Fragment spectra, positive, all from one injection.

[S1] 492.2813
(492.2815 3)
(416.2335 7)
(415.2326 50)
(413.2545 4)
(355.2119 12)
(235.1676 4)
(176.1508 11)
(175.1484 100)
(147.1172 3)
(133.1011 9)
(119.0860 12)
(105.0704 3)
C23H42NO10+; most likely C23H38O10 as [M+NH4]+. No structure assigned. Class: Carboxylic acids and derivatives. It comes off at 5.4 min.
Structure candidates for C23H38O10 [M+NH4]+, most likely first: 0.09 (4,6,7,9-tetraacetyloxy-5-propyldecan-2-yl) acetate, CCCC(C(CC(C)OC(C)=O)OC(C)=O)C(OC(C)=O)C(CC(C)OC(C)=O)OC(C)=O | 0.05 CCCC(CC(CC(CC(CC(C)OC(C)=O)OC(C)=O)OC(C)=O)OC(C)=O)OC(C)=O (in silico) | 0.86 something else
Peak assignments: 492.2815: C23H42NO10+ (precursor) | 415.2326: C21H35O8+ (C2H7NO2 lost) | 413.2545: C22H37O7+ (CH5NO3 lost) | 355.2119: C19H31O6+ | 235.1676: C15H23O2+ | 175.1484: C13H19+ | 119.0860: C9H11+

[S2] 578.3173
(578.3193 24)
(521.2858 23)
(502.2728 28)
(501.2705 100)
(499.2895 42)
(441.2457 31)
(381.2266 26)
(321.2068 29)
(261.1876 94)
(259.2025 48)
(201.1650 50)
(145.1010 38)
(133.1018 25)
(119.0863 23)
Tentative composition C27H48NO12+. It comes off at 5.5 min.
Peak assignments: 578.3193: C27H48NO12+ (precursor) | 501.2705: C25H41O10+ (C2H7NO2 lost) | 499.2895: C26H43O9+ (CH5NO3 lost) | 441.2457: C23H37O8+ | 381.2266: C21H33O6+ | 321.2068: C19H29O4+ | 145.1010: C11H13+

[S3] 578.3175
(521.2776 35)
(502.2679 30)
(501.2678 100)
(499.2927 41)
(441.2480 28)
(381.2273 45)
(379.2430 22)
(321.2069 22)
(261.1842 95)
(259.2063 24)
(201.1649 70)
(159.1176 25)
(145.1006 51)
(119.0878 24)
Tentative composition C27H48NO12+. A better scan would help confirm this. It comes off at 5.5 min.

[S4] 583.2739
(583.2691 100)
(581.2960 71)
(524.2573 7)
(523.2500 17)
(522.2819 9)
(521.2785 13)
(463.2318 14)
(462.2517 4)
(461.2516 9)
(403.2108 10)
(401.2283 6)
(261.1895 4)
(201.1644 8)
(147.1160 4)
Losses from the precursor: C2H4O2 to 523.2500, C6H12O6 to 403.2108. Fragments with one fitting formula: 147.1160 C11H15+. It comes off at 5.5 min.

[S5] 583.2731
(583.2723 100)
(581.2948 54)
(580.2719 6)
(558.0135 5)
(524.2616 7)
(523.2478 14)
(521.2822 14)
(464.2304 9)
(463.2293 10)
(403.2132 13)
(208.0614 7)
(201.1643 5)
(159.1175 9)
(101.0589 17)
Tentative composition C27H44NaO12+. A better scan would help confirm this. It comes off at 5.4 min.

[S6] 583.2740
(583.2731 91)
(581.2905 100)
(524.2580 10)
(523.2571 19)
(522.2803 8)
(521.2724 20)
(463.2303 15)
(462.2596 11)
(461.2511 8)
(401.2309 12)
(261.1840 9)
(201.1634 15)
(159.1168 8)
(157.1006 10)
Tentative composition C27H44NaO12+. A better scan would help confirm this. It comes off at 5.5 min.

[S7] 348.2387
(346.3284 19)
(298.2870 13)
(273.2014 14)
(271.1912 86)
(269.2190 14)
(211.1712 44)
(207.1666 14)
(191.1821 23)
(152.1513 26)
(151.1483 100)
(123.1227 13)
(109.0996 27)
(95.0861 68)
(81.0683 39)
Tentative composition C17H34NO6+. It comes off at 5.5 min.

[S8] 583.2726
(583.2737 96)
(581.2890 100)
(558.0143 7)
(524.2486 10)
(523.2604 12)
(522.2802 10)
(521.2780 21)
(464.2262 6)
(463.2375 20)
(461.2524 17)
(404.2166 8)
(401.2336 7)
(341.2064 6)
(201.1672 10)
Tentative composition C27H44NaO12+. A better scan would help confirm this. Some main peaks are unassigned, so the spectrum may be mixed. It comes off at 5.5 min.

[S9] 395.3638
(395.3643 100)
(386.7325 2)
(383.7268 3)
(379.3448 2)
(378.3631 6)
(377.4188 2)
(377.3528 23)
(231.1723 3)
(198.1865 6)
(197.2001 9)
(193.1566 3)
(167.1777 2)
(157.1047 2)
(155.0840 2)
Tentative composition C24H47N2O2+. It comes off at 5.5 min.
Peak assignments: 395.3643: C24H47N2O2+ (precursor) | 377.3528: C24H45N2O+ (H2O lost) | 197.2001: C12H25N2+

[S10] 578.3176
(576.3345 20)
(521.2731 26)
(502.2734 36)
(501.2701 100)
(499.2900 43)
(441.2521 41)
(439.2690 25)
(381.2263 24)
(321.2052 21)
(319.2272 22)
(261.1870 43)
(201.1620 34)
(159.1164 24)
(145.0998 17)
Tentative composition C27H48NO12+. A better scan would help confirm this. It comes off at 5.5 min.
Peak assignments: 501.2701: C25H41O10+ (C2H7NO2 lost) | 499.2900: C26H43O9+ (CH5NO3 lost) | 441.2521: C26H35NO5+• | 439.2690: C24H39O7+ | 381.2263: C21H33O6+ | 321.2052: C19H29O4+ | 319.2272: C20H31O3+ | 159.1164: C12H15+

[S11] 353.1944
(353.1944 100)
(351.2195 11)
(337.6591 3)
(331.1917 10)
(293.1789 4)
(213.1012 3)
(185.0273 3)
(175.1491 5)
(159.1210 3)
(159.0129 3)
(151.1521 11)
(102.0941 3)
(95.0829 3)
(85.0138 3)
Tentative composition C17H30NaO6+. A better scan would help confirm this. It comes off at 5.5 min.

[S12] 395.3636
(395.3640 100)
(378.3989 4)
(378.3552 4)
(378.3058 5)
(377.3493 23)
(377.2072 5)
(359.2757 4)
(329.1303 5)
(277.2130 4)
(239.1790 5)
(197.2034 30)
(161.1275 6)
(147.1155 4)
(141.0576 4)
The ion is C24H47N2O2+. A better scan would help confirm this. It comes off at 5.5 min.

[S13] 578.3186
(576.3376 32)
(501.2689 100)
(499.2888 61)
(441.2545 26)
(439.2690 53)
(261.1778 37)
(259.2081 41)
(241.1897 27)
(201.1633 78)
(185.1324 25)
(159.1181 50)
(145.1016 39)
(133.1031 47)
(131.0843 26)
Tentative composition C27H48NO12+. A better scan would help confirm this. It comes off at 5.5 min.
Peak assignments: 501.2689: C25H41O10+ (C2H7NO2 lost) | 499.2888: C26H43O9+ (CH5NO3 lost) | 439.2690: C24H39O7+ | 201.1633: C15H21+ | 185.1324: C14H17+ | 145.1016: C11H13+ | 131.0843: C10H11+

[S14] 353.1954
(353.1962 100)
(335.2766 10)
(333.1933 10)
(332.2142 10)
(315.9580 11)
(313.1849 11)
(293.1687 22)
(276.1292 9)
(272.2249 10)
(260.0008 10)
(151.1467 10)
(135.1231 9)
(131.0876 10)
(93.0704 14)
Fragments with one fitting formula: 93.0704 C7H9+. It comes off at 5.5 min.

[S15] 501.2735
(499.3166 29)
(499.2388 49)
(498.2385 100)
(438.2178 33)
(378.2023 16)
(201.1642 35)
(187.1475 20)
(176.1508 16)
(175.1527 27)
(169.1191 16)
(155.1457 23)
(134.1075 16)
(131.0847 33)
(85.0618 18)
Fragments with one fitting formula: 131.0847 C10H11+. It comes off at 5.5 min.

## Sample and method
Organism: Homo sapiens
Acquired on: maXis impact HD
Method: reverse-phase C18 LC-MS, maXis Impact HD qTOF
Extract: 90% ethanol-water
Material: stool (fecal swab)
Title: American Gut Phase 1 - Metabolomics
